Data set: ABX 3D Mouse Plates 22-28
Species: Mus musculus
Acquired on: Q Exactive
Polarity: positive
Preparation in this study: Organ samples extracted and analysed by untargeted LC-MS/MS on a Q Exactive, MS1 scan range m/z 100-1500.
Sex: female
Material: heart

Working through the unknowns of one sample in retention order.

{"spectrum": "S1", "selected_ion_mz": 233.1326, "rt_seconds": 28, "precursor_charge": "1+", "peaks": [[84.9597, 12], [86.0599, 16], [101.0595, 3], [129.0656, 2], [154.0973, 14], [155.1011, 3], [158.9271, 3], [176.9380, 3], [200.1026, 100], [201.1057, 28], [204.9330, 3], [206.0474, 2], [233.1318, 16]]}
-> By mass alone: 86.0599 C4H8NO+. No formula scored well. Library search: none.

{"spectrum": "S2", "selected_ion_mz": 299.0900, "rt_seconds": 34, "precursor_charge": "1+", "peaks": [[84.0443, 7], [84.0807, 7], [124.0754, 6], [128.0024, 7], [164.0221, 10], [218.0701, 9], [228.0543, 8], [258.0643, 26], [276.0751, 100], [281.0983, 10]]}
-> Likely metal adduct ion. Confidence 0.68.

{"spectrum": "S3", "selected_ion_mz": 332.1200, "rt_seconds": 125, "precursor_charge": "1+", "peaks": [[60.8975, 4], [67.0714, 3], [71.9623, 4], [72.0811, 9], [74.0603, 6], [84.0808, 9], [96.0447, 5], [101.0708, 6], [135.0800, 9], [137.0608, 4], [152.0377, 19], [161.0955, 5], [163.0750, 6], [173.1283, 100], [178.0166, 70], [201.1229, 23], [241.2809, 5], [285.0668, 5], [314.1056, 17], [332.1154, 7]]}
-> By mass alone: 173.1283 C8H17N2O2+, 135.0800 C9H11O+, 101.0708 C4H9N2O+, 84.0808 C5H10N+, 74.0603 C3H8NO+, 72.0811 C4H10N+. No formula scored well. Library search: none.

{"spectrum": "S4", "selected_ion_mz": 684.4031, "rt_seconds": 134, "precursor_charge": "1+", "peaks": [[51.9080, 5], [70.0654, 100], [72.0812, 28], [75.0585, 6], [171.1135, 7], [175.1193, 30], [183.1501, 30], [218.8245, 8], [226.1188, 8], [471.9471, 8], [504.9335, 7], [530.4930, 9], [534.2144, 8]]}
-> By mass alone: 72.0812 C4H10N+, 70.0654 C4H8N+. No formula scored well. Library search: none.

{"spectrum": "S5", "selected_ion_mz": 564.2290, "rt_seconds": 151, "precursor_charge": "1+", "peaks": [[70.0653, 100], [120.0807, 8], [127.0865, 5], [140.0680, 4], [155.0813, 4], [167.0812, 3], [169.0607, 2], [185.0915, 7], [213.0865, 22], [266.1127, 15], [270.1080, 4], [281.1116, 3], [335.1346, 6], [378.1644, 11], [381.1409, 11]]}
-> By mass alone: 127.0865 C6H11N2O+, 120.0807 C8H10N+, 70.0653 C4H8N+. Ranked ion formulas (unconfirmed): C25H34N5O10+ (score 0.11, explains 96%). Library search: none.

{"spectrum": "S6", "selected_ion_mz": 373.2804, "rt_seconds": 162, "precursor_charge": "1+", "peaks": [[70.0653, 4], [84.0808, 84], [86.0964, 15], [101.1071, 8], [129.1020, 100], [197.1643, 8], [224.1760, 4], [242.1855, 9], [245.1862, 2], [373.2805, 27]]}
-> Tentatively Leu-Lys-Leu, CC(C)CC(N)C(=O)NC(CCCCN)C(=O)NC(CC(C)C)C(=O)O or a related isomer (C18H36N4O4, [M+H]+). Confidence 0.52.
Assigned peaks: 70.0653 C4H8N+; 84.0808 C5H10N+; 86.0964 C5H12N+; 101.1071 C5H13N2+; 129.1020 C6H13N2O+; 197.1643 C11H21N2O+; 224.1760 C12H22N3O+; 242.1855 C12H24N3O2+; 373.2805 C18H37N4O4+ (precursor)

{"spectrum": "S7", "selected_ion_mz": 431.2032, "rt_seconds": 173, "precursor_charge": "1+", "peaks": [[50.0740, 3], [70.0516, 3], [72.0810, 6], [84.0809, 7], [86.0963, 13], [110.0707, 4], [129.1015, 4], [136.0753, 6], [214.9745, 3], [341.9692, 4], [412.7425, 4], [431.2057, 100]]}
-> By mass alone: 136.0753 C8H10NO+, 110.0707 C5H8N3+, 86.0963 C5H12N+, 84.0809 C5H10N+, 72.0810 C4H10N+. No formula scored well. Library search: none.

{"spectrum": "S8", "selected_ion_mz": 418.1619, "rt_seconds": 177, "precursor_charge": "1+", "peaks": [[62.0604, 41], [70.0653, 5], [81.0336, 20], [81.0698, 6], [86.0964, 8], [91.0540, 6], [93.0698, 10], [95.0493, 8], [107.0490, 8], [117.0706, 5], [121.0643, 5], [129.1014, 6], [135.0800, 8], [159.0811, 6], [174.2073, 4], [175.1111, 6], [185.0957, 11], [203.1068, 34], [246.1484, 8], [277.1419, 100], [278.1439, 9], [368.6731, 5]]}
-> By mass alone: 135.0800 C9H11O+, 121.0643 C8H9O+, 107.0490 C7H7O+, 95.0493 C6H7O+, 93.0698 C7H9+, 91.0540 C7H7+, 86.0964 C5H12N+, 81.0698 C6H9+, 81.0336 C5H5O+, 62.0604 C2H8NO+. No formula scored well. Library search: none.

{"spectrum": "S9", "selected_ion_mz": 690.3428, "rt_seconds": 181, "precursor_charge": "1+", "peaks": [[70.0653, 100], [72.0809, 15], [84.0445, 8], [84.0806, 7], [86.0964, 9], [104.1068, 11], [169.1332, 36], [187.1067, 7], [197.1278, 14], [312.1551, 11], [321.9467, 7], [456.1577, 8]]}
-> C32H48N7O10+; most likely C32H47N7O10 as [M+H]+. No structure assigned. This scan alone may not settle the call. Confidence 0.82.
Assigned peaks: 70.0653 C4H8N+; 72.0809 C4H10N+; 84.0445 C4H6NO+; 84.0806 C5H10N+; 86.0964 C5H12N+; 104.1068 C5H14NO+; 169.1332 C9H17N2O+; 187.1067 C8H15N2O3+; 197.1278 C10H17N2O2+
Candidates for C32H47N7O10 [M+H]+, with the chance of each: CC(C)C(N)C(=O)NC(CC(=O)O)C(=O)N1CCCC1C(=O)NC(C(=O)NC(CC(N)=O)C(=O)NC(Cc1ccccc1)C(=O)O)C(C)C (in silico) (0.12); none of these (0.88)

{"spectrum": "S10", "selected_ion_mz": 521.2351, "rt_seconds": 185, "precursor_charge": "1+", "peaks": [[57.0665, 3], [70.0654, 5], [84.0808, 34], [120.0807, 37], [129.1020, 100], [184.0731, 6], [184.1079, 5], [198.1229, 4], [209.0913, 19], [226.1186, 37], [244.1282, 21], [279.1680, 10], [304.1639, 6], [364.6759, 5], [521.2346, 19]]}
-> By mass alone: 129.1020 C6H13N2O+, 120.0807 C8H10N+, 84.0808 C5H10N+, 70.0654 C4H8N+. No formula scored well. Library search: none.

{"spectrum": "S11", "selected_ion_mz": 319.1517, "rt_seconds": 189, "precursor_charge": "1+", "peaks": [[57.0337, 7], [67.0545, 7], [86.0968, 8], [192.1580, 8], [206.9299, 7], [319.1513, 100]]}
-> Tentatively Propizepine, CC(CN1C(=O)c2cccnc2Nc2ccccc21)N(C)C (C17H20N4O, [M+Na]+). Confidence 0.63.
Assigned peaks: 57.0337 C3H5O+; 67.0545 C5H7+; 86.0968 C5H12N+; 319.1513 C17H20N4NaO+ (precursor)

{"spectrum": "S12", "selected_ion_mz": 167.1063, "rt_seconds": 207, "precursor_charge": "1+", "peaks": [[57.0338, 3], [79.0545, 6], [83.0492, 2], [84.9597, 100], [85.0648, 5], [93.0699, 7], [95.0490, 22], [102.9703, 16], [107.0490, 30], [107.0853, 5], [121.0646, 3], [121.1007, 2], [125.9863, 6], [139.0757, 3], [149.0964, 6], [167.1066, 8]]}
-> Composition C10H15O2+; not identified further. Some main peaks are unassigned, so the spectrum may be mixed.

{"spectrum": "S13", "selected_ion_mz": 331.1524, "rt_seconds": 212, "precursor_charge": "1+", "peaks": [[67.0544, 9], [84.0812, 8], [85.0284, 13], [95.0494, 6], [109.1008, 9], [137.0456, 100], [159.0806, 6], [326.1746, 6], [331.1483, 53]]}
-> By mass alone: 137.0456 C5H5N4O+, 109.1008 C8H13+, 95.0494 C6H7O+, 85.0284 C4H5O2+, 84.0812 C5H10N+, 67.0544 C5H7+. No formula scored well. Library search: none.

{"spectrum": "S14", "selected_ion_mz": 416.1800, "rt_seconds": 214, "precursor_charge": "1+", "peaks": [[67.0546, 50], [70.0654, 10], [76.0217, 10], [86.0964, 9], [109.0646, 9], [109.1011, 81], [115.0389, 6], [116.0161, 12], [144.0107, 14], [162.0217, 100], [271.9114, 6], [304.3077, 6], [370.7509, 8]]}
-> By mass alone: 115.0389 C5H7O3+, 109.1011 C8H13+, 109.0646 C7H9O+, 86.0964 C5H12N+, 70.0654 C4H8N+, 67.0546 C5H7+. No formula scored well. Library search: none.

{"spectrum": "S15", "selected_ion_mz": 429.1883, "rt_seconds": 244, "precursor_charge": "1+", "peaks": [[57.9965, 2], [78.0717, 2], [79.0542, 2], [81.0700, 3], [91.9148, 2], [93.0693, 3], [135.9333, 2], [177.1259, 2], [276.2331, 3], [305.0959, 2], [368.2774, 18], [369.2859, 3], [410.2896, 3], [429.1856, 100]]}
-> By mass alone: 93.0693 C7H9+, 81.0700 C6H9+, 79.0542 C6H7+. No formula scored well. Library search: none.

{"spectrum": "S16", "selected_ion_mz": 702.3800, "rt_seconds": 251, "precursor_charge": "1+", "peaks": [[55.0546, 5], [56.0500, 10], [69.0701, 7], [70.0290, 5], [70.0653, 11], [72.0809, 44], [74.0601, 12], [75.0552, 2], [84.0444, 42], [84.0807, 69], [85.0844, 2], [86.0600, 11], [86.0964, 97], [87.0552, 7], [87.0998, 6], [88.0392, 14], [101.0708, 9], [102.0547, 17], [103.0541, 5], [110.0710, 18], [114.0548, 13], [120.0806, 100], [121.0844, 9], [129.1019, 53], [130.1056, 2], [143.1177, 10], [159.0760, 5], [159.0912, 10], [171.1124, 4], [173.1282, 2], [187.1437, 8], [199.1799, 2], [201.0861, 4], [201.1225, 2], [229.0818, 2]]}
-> By mass alone: 159.0912 C10H11N2+, 143.1177 C7H15N2O+, 129.1019 C6H13N2O+, 120.0806 C8H10N+, 114.0548 C5H8NO2+, 110.0710 C5H8N3+, 103.0541 C8H7+, 102.0547 C4H8NO2+, 101.0708 C4H9N2O+, 88.0392 C3H6NO2+, 87.0552 C3H7N2O+, 86.0964 C5H12N+, 86.0600 C4H8NO+, 84.0807 C5H10N+, 84.0444 C4H6NO+, 74.0601 C3H8NO+, 72.0809 C4H10N+, 70.0653 C4H8N+, 69.0701 C5H9+, 56.0500 C3H6N+, 55.0546 C4H7+. No formula scored well. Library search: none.
